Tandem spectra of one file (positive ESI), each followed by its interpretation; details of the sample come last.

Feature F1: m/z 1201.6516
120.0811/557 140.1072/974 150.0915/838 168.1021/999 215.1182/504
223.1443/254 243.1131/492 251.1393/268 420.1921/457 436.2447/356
Ion formula probably C61H89N10O15+. Elutes at 10.1 min.
Assigned peaks: 120.0811: C8H10N+; 140.1072: C8H14NO+; 150.0915: C9H12NO+; 168.1021: C9H14NO2+; 215.1182: C13H15N2O+; 223.1443: C12H19N2O2+; 243.1131: C14H15N2O2+; 251.1393: C13H19N2O3+

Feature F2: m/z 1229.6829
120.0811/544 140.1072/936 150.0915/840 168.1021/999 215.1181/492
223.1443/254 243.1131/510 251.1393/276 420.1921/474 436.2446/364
Fragments with one fitting formula: 150.0915 C9H12NO+, 140.1072 C8H14NO+, 120.0811 C8H10N+. Possible markers: 120.0811 (phenylalanine immonium). No confident formula. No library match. Elutes at 10.1 min.

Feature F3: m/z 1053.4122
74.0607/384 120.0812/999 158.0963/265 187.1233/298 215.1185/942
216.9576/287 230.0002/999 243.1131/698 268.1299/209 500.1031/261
Fragments with one fitting formula: 120.0812 C8H10N+, 74.0607 C3H8NO+. Possible markers: 120.0812 (phenylalanine immonium). No confident formula. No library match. Elutes at 10.2 min.

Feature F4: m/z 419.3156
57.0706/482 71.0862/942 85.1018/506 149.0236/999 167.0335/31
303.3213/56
Tentative formulas, best first: C26H43O4+ 0.89. The first would be C26H42O4 as [M+H]+. Under C26H43O4+: main product ions: 149.0236 C8H5O3+, 85.1018 C6H13+, 71.0862 C5H11+, 57.0706 C4H9+. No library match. Elutes at 10.2 min.

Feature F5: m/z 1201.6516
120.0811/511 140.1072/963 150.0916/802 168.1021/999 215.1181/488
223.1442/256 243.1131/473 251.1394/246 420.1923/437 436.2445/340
Ion formula probably C61H89N10O15+. Elutes at 10.2 min.
Assigned peaks: 120.0811: C8H10N+; 140.1072: C8H14NO+; 150.0916: C9H12NO+; 168.1021: C9H14NO2+; 215.1181: C13H15N2O+; 223.1442: C12H19N2O2+; 243.1131: C14H15N2O2+; 251.1394: C13H19N2O3+

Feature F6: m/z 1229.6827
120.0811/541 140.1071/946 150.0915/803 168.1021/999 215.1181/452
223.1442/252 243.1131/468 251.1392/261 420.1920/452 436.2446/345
Fragments with one fitting formula: 150.0915 C9H12NO+, 140.1071 C8H14NO+, 120.0811 C8H10N+. Possible markers: 120.0811 (phenylalanine immonium). No confident formula. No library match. Elutes at 10.2 min.

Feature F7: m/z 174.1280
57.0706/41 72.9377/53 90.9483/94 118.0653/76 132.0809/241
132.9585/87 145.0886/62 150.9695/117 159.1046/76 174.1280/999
[M+H]+ of C12H15N; best candidate, uncertain: 2,2,4-Trimethyl-1,2-dihydroquinoline, CC1=CC(C)(C)Nc2ccccc21. Elutes at 10.2 min.

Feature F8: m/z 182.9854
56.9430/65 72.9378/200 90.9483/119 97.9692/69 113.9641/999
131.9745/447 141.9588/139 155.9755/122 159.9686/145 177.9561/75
Reads as inorganic or metal-containing ion. Elutes at 10.3 min.

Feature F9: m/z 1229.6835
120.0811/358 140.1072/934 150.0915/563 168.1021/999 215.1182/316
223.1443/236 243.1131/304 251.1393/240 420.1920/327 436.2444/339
Fragments with one fitting formula: 150.0915 C9H12NO+, 140.1072 C8H14NO+, 120.0811 C8H10N+. Possible markers: 120.0811 (phenylalanine immonium). No confident formula. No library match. Elutes at 10.3 min.

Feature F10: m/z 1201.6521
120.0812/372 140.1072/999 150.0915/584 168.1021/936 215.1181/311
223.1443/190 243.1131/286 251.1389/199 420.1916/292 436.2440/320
Ion formula probably C61H89N10O15+. Elutes at 10.3 min.
Assigned peaks: 120.0812: C8H10N+; 140.1072: C8H14NO+; 150.0915: C9H12NO+; 168.1021: C9H14NO2+; 215.1181: C13H15N2O+; 223.1443: C12H19N2O2+; 243.1131: C14H15N2O2+; 251.1389: C11H17N5O2+•; 420.1916: C20H22N9O2+; 436.2440: C18H30N9O4+

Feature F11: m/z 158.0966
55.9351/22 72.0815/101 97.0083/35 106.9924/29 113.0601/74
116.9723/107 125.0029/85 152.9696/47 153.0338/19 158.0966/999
Ion formula probably C11H12N+. This spectrum alone may not be enough to confirm it. Elutes at 10.4 min.

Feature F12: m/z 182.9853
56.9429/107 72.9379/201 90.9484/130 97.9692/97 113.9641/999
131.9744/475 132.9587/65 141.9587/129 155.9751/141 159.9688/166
Reads as inorganic or metal-containing ion. Elutes at 10.4 min.

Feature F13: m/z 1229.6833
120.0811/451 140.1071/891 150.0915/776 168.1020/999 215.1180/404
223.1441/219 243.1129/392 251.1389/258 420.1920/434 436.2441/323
Fragments with one fitting formula: 140.1071 C8H14NO+, 120.0811 C8H10N+. Possible markers: 120.0811 (phenylalanine immonium). No confident formula. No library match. Elutes at 10.4 min.

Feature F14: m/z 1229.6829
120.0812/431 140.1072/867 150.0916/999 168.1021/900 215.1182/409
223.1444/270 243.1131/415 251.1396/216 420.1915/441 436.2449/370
Fragments with one fitting formula: 150.0916 C9H12NO+, 140.1072 C8H14NO+, 120.0812 C8H10N+. Possible markers: 120.0812 (phenylalanine immonium). No confident formula. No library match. Elutes at 10.5 min.

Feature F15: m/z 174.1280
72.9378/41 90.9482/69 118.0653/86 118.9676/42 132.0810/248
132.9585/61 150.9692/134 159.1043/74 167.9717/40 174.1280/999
[M+H]+ of C12H15N; best candidate, uncertain: 2,2,4-Trimethyl-1,2-dihydroquinoline, CC1=CC(C)(C)Nc2ccccc21. Elutes at 10.6 min.
Possible structures for C12H15N [M+H]+ (probability): 68% 2,2,4-Trimethyl-1,2-dihydroquinoline, CC1=CC(C)(C)Nc2ccccc21; 32% something else
Assigned peaks: 118.0653: C8H8N+ (loss of C4H8); 132.0810: C9H10N+ (loss of C3H6); 159.1043: C11H13N+•; 174.1280: precursor

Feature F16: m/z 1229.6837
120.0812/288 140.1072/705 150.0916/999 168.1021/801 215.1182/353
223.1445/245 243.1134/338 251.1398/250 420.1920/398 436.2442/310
Fragments with one fitting formula: 150.0916 C9H12NO+, 140.1072 C8H14NO+, 120.0812 C8H10N+. Possible markers: 120.0812 (phenylalanine immonium). No confident formula. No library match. Elutes at 10.6 min.

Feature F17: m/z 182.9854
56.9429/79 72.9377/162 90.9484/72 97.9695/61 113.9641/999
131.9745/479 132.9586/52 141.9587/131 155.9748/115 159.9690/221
Reads as inorganic or metal-containing ion. Elutes at 10.6 min.

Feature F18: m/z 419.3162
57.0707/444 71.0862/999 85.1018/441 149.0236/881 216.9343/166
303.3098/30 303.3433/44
Fragments with one fitting formula: 85.1018 C6H13+, 71.0862 C5H11+. No confident formula. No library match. Elutes at 10.6 min.

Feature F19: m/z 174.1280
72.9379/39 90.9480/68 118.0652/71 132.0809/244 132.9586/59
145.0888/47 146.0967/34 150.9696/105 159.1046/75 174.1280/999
[M+H]+ of C12H15N; best candidate, uncertain: 2,2,4-Trimethyl-1,2-dihydroquinoline, CC1=CC(C)(C)Nc2ccccc21. Elutes at 10.7 min.
Possible structures for C12H15N [M+H]+ (probability): 68% 2,2,4-Trimethyl-1,2-dihydroquinoline, CC1=CC(C)(C)Nc2ccccc21; 32% something else
Assigned peaks: 118.0652: C8H8N+ (loss of C4H8); 132.0809: C9H10N+ (loss of C3H6); 145.0888: C10H11N+•; 146.0967: C10H12N+ (loss of C2H4); 159.1046: C11H13N+•; 174.1280: precursor

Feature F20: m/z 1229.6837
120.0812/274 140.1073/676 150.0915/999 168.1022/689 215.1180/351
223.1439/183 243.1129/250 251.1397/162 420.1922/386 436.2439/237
Fragments with one fitting formula: 150.0915 C9H12NO+, 140.1073 C8H14NO+, 120.0812 C8H10N+. Possible markers: 120.0812 (phenylalanine immonium). No confident formula. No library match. Elutes at 10.7 min.

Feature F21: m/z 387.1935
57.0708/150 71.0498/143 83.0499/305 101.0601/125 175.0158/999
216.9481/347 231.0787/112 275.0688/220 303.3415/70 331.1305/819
Ion formula probably C21H27N2O5+. Elutes at 11.0 min.

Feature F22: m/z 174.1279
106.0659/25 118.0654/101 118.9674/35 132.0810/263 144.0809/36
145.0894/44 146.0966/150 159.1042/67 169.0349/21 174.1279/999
Likely 2,2,4-Trimethyl-1,2-dihydroquinoline, CC1=CC(C)(C)Nc2ccccc21 (C12H15N, [M+H]+). Elutes at 11.9 min.
Possible structures for C12H15N [M+H]+ (probability): 86% 2,2,4-Trimethyl-1,2-dihydroquinoline, CC1=CC(C)(C)Nc2ccccc21; 14% something else
Assigned peaks: 106.0659: C7H8N+ (loss of C5H8); 118.0654: C8H8N+ (loss of C4H8); 132.0810: C9H10N+ (loss of C3H6); 144.0809: C10H10N+ (loss of C2H6); 145.0894: C10H11N+•; 146.0966: C10H12N+ (loss of C2H4); 159.1042: C11H13N+•; 174.1279: precursor

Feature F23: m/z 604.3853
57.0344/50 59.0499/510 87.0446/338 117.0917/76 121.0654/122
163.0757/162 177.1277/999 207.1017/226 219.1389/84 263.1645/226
[M+NH4]+ of C34H50O8; best candidate, uncertain: Cc1cc(CCC(=O)OCCOCCOCCOC(=O)CCc2cc(C)c(O)c(C(C)(C)C)c2)cc(C(C)(C)C)c1O. Elutes at 12.2 min.
Possible structures for C34H50O8 [M+NH4]+ (probability): 68% Cc1cc(CCC(=O)OCCOCCOCCOC(=O)CCc2cc(C)c(O)c(C(C)(C)C)c2)cc(C(C)(C)C)c1O; 32% something else
Assigned peaks: 57.0344: C3H5O+; 59.0499: C3H7O+; 87.0446: C4H7O2+; 117.0917: C6H13O2+; 121.0654: C8H9O+; 163.0757: C10H11O2+; 177.1277: C12H17O+; 207.1017: C12H15O3+; 219.1389: C14H19O2+; 263.1645: C16H23O3+

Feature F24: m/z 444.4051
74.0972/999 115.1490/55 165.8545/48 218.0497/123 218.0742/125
Ion formula probably C26H54NO4+. Elutes at 12.9 min.
Assigned peaks: 74.0972: C4H12N+; 115.1490: C8H19+

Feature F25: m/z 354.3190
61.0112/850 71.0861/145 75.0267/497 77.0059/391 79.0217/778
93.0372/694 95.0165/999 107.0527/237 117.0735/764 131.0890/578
Fragments with one fitting formula: 71.0861 C5H11+. No confident formula. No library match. Elutes at 13.1 min.

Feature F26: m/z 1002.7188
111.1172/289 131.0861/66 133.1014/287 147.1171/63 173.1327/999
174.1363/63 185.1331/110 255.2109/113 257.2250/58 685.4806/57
Fragments with one fitting formula: 173.1327 C13H17+, 147.1171 C11H15+, 133.1014 C10H13+, 131.0861 C10H11+, 111.1172 C8H15+. No confident formula. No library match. Elutes at 13.1 min.

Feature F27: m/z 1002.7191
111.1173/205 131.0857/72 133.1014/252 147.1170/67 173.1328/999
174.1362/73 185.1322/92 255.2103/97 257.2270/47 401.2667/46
Fragments with one fitting formula: 173.1328 C13H17+, 147.1170 C11H15+, 133.1014 C10H13+, 131.0857 C10H11+, 111.1173 C8H15+. No confident formula. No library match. Elutes at 13.3 min.

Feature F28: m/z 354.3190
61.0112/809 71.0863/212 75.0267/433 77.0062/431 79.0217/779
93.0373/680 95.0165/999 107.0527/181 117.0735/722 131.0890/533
Fragments with one fitting formula: 71.0863 C5H11+. No confident formula. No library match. Elutes at 13.4 min.

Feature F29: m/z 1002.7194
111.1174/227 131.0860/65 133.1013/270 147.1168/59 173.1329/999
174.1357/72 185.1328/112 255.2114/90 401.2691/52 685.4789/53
Fragments with one fitting formula: 173.1329 C13H17+, 133.1013 C10H13+, 131.0860 C10H11+, 111.1174 C8H15+. No confident formula. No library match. Elutes at 13.4 min.

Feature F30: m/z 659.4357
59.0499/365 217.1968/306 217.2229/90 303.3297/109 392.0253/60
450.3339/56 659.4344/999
Ion formula probably C33H64NaO11+. This ion alone may not settle the call. Elutes at 13.5 min.
Assigned peaks: 59.0499: C3H7O+; 217.1968: C16H25+; 659.4344: precursor

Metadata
Mass spectrometer: Q Exactive HF
Sample: dose: 100 ug/mL; run type: standard; material: rivulariapeptolide 1155
Dataset: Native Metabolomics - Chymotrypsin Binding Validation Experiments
